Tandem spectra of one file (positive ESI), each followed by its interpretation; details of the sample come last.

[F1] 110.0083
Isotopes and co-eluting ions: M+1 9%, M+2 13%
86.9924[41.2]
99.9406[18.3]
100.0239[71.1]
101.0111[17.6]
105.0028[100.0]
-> Likely magnesium adduct ion: MgC3H4NO2+. It comes off at 13.2 min. CE 35.

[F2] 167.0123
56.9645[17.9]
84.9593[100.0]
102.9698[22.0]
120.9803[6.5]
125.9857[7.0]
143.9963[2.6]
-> Reads as inorganic or metal-containing ion. It comes off at 13.2 min. CE 35.

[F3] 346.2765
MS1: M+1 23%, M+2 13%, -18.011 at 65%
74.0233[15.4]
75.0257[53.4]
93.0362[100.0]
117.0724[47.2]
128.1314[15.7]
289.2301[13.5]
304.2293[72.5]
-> Precursor loses C3H6 to 304.2293. Tentative formulas, best first: C19H40NO2S+ (83% of fragment height). If right, neutral C19H39NO2S, [M+H]+. If C19H40NO2S+: fragments: 304.2293 C16H34NO2S+, 117.0724 C6H13S+, 93.0362 C3H9OS+, 75.0257 C3H7S+, 74.0233 C2H4NO2+. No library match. It comes off at 13.2 min. CE 35.

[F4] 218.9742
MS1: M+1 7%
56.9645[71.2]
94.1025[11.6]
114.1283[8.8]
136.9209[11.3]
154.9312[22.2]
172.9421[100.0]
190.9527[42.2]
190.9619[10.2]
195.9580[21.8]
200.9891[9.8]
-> Reads as inorganic or metal-containing ion. It comes off at 13.2 min. CE 35.

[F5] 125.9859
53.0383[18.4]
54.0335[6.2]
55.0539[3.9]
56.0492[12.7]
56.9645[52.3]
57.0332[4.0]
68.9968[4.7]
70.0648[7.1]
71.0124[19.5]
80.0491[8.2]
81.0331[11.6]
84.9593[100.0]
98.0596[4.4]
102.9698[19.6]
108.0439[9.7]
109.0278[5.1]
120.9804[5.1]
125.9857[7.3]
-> Likely calcium adduct ion: CaC3H4NO2+. The spectrum may be mixed. It comes off at 13.2 min. CE 35.

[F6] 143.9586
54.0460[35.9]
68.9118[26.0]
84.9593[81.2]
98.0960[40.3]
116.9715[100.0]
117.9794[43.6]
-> Reads as inorganic or metal-containing ion. The spectrum may be mixed. It comes off at 13.2 min. CE 35.

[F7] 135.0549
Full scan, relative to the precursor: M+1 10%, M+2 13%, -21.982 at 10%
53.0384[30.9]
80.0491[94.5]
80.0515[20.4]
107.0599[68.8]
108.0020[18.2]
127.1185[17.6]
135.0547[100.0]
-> Ion C7H7N2O+, likely [M+H]+ of C7H6N2O; structure open. It comes off at 13.2 min. CE 35.
Peaks:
  m/z 53.0384 C4H5+ loss of C3H2N2O
  m/z 80.0491 C5H6N+ loss of C2HNO
  m/z 107.0599 C6H7N2+ loss of CO
  m/z 135.0547 precursor

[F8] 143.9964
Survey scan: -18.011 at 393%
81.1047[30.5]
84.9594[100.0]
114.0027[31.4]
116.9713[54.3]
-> Reads as inorganic or metal-containing ion. It comes off at 13.2 min. CE 35.

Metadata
Organism or sample type: Homo sapiens
Mass spectrometer: Obitrap ID-X Tribrid
Study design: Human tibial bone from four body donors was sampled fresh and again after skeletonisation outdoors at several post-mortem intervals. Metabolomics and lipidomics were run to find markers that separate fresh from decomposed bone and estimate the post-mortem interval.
Clinical group: deceased body donor
Material: tibial bone
Decomposition stage: Skeletonised
Time: 219 days post-mortem
Method: HILIC, positive ESI, metabolomics
Data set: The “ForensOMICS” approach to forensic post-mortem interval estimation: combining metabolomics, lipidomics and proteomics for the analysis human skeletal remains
